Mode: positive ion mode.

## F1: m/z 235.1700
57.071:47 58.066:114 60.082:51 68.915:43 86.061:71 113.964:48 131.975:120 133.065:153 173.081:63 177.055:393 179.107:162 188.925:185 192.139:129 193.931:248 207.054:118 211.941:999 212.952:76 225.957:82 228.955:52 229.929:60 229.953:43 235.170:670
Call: Losses from the precursor: C4H8 to 179.107. Tentative composition C15H23O2+. A better scan would help confirm this. Some main peaks are unassigned, so the spectrum may be mixed. Retention 136 s.

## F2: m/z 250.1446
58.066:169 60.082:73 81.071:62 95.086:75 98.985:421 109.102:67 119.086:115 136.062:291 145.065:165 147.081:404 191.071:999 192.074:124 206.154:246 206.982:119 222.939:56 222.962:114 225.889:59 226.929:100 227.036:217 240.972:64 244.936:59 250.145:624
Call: Losses from the precursor: CO2 to 206.154, C3H9N to 191.071. By mass alone: 119.086 C9H11+, 109.102 C8H13+, 95.086 C7H11+, 81.071 C6H9+, 60.082 C3H10N+, 58.066 C3H8N+. Retention 136 s.

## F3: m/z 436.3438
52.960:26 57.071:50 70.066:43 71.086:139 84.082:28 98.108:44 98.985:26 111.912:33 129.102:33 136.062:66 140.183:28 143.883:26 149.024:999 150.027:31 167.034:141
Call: Ion C26H46NO4+, likely [M+NH4]+ of C26H42O4; structure open. Class: Benzene and substituted derivatives. Retention 138 s.
Chance of each structure for C26H42O4 [M+NH4]+: Dinonyl phthalate, CCCCCCCCCOC(=O)c1ccccc1C(=O)OCCCCCCCCC, p=0.11 | Octyl decyl phthalate, CCCCCCCCCCOC(=O)c1ccccc1C(=O)OCCCCCCCC, p=0.05 | 1-O-heptyl 2-O-undecyl benzene-1,2-dicarboxylate, CCCCCCCCCCCOC(=O)c1ccccc1C(=O)OCCCCCCC, p=0.04 | bis(2-ethylheptyl) benzene-1,2-dicarboxylate, CCCCCC(CC)COC(=O)c1ccccc1C(=O)OCC(CC)CCCCC, p=0.03 | not listed, p=0.77

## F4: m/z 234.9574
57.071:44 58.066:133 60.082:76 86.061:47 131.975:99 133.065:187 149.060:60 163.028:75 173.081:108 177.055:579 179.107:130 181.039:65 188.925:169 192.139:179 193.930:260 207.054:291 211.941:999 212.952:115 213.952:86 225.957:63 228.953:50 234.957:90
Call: Likely inorganic or metal-containing ion. A better scan would help confirm this. Retention 139 s.

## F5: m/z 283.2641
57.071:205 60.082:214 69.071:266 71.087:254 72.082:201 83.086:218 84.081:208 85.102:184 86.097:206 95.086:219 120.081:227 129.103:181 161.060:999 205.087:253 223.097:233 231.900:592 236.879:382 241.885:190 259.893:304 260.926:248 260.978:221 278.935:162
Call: By mass alone: 95.086 C7H11+, 85.102 C6H13+, 83.086 C6H11+, 72.082 C4H10N+, 71.087 C5H11+, 69.071 C5H9+, 60.082 C3H10N+, 57.071 C4H9+. Retention 140 s.

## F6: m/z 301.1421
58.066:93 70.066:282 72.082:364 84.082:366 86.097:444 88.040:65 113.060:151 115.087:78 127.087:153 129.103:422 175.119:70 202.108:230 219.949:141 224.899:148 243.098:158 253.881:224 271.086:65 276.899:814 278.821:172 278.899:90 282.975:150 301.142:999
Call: By mass alone: 129.103 C6H13N2O+, 127.087 C6H11N2O+, 113.060 C6H9O2+, 86.097 C5H12N+, 84.082 C5H10N+, 72.082 C4H10N+, 70.066 C4H8N+, 58.066 C3H8N+. Possible markers: 86.097 (leucine or isoleucine immonium), 84.082 (lysine or pipecolate immonium), 70.066 (proline immonium). Retention 141 s.

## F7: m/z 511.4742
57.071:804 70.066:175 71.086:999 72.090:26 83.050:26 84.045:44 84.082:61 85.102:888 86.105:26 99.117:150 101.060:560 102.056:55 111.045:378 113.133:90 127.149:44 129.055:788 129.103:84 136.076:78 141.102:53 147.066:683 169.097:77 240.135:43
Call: By mass alone: 129.055 C6H9O3+, 111.045 C6H7O2+, 101.060 C5H9O2+, 99.117 C7H15+, 85.102 C6H13+, 71.086 C5H11+, 70.066 C4H8N+, 57.071 C4H9+. Possible markers: 70.066 (proline immonium). Retention 144 s.

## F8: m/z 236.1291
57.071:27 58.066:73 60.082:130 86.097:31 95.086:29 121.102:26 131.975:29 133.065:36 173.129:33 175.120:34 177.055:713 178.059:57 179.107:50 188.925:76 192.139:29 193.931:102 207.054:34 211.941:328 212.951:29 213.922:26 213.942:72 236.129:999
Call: Losses from the precursor: C3H9N to 177.055. By mass alone: 60.082 C3H10N+, 58.066 C3H8N+. Retention 146 s.

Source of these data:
Sample origin: Mus musculus
Mass spectrometer: Q Exactive Plus
Run details: treatment: imidacloprid; strain: Neuro-2a; material: cells
Project: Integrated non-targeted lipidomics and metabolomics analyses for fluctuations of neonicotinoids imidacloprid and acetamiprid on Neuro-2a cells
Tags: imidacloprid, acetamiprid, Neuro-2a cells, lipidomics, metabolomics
